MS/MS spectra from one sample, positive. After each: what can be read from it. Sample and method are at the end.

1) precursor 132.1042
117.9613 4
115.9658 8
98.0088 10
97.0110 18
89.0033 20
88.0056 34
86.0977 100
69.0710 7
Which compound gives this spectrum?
Losses from the precursor: CH2O2 to 86.0977. Fragments with one fitting formula: 86.0977 C5H12N+, 69.0710 C5H9+. Retention time: 6.4 min.

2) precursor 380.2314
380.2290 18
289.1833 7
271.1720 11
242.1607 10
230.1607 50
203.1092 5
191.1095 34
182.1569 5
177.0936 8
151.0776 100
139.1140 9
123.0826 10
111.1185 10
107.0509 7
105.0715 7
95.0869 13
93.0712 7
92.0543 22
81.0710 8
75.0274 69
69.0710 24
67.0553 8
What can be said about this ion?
Fragments with one fitting formula: 81.0710 C6H9+, 69.0710 C5H9+, 67.0553 C5H7+. Retention time: 6.5 min.

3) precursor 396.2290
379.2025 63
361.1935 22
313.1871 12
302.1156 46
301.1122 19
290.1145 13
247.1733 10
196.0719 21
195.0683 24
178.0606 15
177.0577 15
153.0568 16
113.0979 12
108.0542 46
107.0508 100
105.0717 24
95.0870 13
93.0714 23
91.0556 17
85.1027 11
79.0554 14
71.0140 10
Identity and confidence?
Losses from the precursor: NH3 to 379.2025. Fragments with one fitting formula: 79.0554 C6H7+, 71.0140 C3H3O2+. Retention time: 6.5 min.

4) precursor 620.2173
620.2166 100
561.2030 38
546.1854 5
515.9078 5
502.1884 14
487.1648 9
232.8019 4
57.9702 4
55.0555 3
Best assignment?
Tentative formulas, best first: C26H38NO16+ 0.10. Retention time: 6.5 min.

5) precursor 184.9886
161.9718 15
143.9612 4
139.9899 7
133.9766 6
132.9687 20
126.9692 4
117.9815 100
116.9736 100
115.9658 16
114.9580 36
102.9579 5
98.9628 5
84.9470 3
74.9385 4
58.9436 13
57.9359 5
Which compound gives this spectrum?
Likely inorganic or metal-containing ion. Estimated probability 0.80. Retention time: 6.4 min.

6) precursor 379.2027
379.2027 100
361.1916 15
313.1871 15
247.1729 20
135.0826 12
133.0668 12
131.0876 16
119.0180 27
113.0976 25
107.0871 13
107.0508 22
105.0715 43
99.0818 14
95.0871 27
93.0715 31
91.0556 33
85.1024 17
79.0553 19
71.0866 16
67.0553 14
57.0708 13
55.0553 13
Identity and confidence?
Losses from the precursor: H2O to 361.1916. Fragments with one fitting formula: 85.1024 C6H13+, 79.0553 C6H7+, 71.0866 C5H11+, 67.0553 C5H7+, 57.0708 C4H9+, 55.0553 C4H7+. Retention time: 6.4 min.

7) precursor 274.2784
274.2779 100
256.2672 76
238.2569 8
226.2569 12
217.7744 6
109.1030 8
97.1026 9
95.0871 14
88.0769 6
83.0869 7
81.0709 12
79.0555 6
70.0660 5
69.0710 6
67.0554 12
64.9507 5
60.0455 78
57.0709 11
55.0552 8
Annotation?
Losses from the precursor: H2O to 256.2672, 2 H2O to 238.2569. Fragments with one fitting formula: 70.0660 C4H8N+, 69.0710 C5H9+, 67.0554 C5H7+, 60.0455 C2H6NO+, 57.0709 C4H9+, 55.0552 C4H7+. Retention time: 6.5 min.

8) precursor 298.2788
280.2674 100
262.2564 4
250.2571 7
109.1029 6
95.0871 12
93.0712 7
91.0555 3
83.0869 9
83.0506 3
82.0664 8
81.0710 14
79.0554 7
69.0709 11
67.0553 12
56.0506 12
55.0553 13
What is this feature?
Losses from the precursor: H2O to 280.2674. Fragments with one fitting formula: 82.0664 C5H8N+, 81.0710 C6H9+, 79.0554 C6H7+, 69.0709 C5H9+, 67.0553 C5H7+, 56.0506 C3H6N+, 55.0553 C4H7+. Retention time: 6.5 min.

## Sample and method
Source: Mus musculus
Mass spectrometer: Q Exactive
Project: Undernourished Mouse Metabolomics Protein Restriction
